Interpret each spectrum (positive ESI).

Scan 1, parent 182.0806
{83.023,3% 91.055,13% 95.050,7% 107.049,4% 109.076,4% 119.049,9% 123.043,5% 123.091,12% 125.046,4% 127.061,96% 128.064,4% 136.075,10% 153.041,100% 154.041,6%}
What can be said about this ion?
Ion formula C9H12NO3+; adduct and structure open. Retention time: 0.3 min.

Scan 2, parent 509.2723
{109.077,6% [C6H9N2+] 124.086,53% [C6H10N3+] 170.092,100% [C7H12N3O2+] 171.095,15% 183.149,33% [C10H19N2O+] 211.142,15% [C9H17N5O+•] 235.120,8% 263.113,12% 281.123,41% [C12H17N4O4+] 282.126,7% 299.134,49% [C12H19N4O5+] 300.137,6% 412.221,18% 509.271,53% [C23H37N6O7+ precursor]}
Identity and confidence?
Ion C23H37N6O7+, likely [M+H]+ of C23H36N6O7; structure open. Retention time: 0.4 min.
Structure candidates for C23H36N6O7 [M+H]+, most likely first: 16% CCC(C)C(NC(=O)C1CCCN1)C(=O)NC(CCC(=O)O)C(=O)NC(Cc1cn(C)cn1)C(=O)O (in silico); 5% CC(C)CC(NC(=O)C1CCCN1)C(=O)NC(CCC(=O)O)C(=O)NC(Cc1cn(C)cn1)C(=O)O (in silico); 79% not listed

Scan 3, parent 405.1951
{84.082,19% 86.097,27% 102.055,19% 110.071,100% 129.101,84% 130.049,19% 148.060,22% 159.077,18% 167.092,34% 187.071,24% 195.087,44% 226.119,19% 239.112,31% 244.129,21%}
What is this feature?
Low-mass fragments fit 102.055 C4H8NO2+, 86.097 C5H12N+, 84.082 C5H10N+. Retention time: 0.4 min.

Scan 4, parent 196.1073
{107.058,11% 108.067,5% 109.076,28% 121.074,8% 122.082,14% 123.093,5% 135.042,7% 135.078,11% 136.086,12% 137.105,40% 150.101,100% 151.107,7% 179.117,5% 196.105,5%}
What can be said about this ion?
Ion formula C9H14N3O2+; adduct and structure open. A better scan would help confirm this. Retention time: 0.7 min.

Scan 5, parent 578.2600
{155.119,9% 159.076,9% [C6H11N2O3+] 172.072,25% [C6H10N3O3+] 173.128,12% [C8H17N2O2+] 207.081,13% 229.092,14% [C7H17O8+] 238.083,11% 245.124,11% [C9H17N4O4+] 255.107,100% 256.095,18% 273.119,38% 354.175,40% 355.171,9% 372.185,10%}
What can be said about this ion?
Ion C22H40N7O9S+, likely [M+H]+ of C22H39N7O9S; structure open. Class: Carboxylic acids and derivatives. Retention time: 1.1 min.

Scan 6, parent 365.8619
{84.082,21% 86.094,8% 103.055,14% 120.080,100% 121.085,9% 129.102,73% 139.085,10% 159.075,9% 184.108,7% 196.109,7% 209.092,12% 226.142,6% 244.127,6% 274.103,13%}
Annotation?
Low-mass fragments fit 120.080 C8H10N+, 84.082 C5H10N+. Retention time: 2.7 min.

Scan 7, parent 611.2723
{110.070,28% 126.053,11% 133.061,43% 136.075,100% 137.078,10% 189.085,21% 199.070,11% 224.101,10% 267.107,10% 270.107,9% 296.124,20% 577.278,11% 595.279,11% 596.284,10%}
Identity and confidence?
Low-mass fragments fit 110.070 C5H8N3+. Retention time: 2.9 min.

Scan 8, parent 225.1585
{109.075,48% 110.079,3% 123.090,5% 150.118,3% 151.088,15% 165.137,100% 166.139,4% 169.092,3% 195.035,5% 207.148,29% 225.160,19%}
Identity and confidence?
Precursor loses H2O to 207.148, C2H4O2 to 165.137. Low-mass fragments fit 109.075 C6H9N2+. Retention time: 2.9 min.

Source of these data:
Source given for the study: food metagenome
Instrument: maXis
Study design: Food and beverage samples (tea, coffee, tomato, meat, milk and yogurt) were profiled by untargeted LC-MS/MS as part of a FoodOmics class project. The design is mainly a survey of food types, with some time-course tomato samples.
Run details: extract: ethanol; method: C18 reversed-phase UHPLC, maXis Impact, positive mode; material: turkey
Study: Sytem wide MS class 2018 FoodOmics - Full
